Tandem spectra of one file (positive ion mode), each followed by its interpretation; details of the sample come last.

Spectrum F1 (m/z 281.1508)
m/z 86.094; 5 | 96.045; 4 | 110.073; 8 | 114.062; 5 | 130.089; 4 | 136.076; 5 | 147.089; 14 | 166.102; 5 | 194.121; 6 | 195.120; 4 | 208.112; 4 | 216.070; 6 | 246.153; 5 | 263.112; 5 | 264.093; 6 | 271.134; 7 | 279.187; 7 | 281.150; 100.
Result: The ion is C14H21N2O4+. This scan alone may not settle the call. Observed at 123 s.

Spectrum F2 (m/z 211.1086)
m/z 96.045; 5 C5H6NO+ | 108.043; 2 | 116.072; 1 | 120.079; 3 | 121.067; 1 | 122.025; 5 | 122.096; 13 C8H12N+ (C2H3NO3 lost) | 136.075; 6 C8H10NO+ (C2H5NO2 lost) | 139.125; 6 | 150.093; 4 | 152.034; 8 C7H6NO3+ (C3H9N lost) | 164.107; 1 | 165.105; 2 | 167.118; 11 C9H15N2O+ (CO2 lost) | 175.120; 1 | 193.086; 4 | 194.085; 6 | 211.108; 100 C10H15N2O3+ precursor.
Result: C10H15N2O3+; most likely C10H14N2O3 as [M+H]+. No structure assigned. This scan alone may not settle the call. Estimated probability 0.72. Observed at 121 s.
Possible structures for C10H14N2O3 [M+H]+ (probability): 14% 2-amino-N-hydroxy-3-(4-hydroxyphenyl)-N-methylpropanamide, CN(O)C(=O)C(N)Cc1ccc(O)cc1; 86% none of these

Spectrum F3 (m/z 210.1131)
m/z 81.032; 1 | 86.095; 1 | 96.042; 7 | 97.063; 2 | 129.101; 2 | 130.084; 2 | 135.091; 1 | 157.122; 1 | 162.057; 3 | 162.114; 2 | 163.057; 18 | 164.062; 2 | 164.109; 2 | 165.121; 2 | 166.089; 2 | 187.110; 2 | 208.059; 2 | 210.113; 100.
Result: Ion formula probably C11H16NO3+. Observed at 124 s.

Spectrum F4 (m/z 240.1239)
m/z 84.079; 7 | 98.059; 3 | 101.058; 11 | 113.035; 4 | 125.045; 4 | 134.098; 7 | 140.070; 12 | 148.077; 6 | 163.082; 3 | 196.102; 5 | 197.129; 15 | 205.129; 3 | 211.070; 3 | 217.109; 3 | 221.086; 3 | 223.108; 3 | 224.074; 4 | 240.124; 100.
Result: Ion formula probably C12H18NO4+. This scan alone may not settle the call. Observed at 121 s.

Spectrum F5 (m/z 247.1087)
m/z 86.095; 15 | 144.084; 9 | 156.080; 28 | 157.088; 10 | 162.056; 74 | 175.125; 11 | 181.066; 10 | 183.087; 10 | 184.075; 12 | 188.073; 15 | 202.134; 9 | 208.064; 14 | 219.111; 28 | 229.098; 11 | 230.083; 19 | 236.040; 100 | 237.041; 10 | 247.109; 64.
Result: Precursor loses H2O to 229.098. Observed at 126 s.

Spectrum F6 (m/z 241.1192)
m/z 84.079; 16 | 108.043; 14 C6H6NO+ | 115.073; 5 | 127.079; 6 | 130.079; 6 | 132.078; 7 | 134.096; 54 C9H12N+ | 135.100; 5 | 156.078; 13 | 177.090; 5 | 182.071; 5 | 194.085; 12 | 194.134; 9 | 197.128; 100 C10H17N2O2+ (CO2 lost) | 203.085; 7 | 224.099; 6 | 225.121; 7 | 241.120; 39 C11H17N2O4+ precursor.
Result: Ion formula probably C11H17N2O4+. Estimated probability 0.57. Observed at 123 s.

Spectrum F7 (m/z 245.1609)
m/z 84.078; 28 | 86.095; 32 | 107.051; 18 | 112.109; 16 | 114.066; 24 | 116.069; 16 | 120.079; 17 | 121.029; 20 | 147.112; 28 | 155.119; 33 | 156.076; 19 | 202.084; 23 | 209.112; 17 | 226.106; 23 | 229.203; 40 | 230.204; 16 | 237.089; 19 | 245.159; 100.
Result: The ion is C10H21N4O3+. This scan alone may not settle the call. Observed at 120 s.

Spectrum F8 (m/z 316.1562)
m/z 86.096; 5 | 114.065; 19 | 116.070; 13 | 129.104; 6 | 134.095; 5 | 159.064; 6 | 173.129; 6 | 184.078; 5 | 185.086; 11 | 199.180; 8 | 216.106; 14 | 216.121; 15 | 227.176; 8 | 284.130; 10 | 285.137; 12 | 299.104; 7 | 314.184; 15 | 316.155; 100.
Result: By mass alone: 116.070 C5H10NO2+, 86.096 C5H12N+. Observed at 122 s.

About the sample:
Sample origin: Mus musculus
Mass spectrometer: maXis
Antibiotics: none
Health: no IgA
Extract: ethanol-water (9:1)
Time: 6 months
Genotype: Iga knockout
Material: feces
Method: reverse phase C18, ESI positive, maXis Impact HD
Strain: C57Bl/6
Treatment: normal chow diet
Study: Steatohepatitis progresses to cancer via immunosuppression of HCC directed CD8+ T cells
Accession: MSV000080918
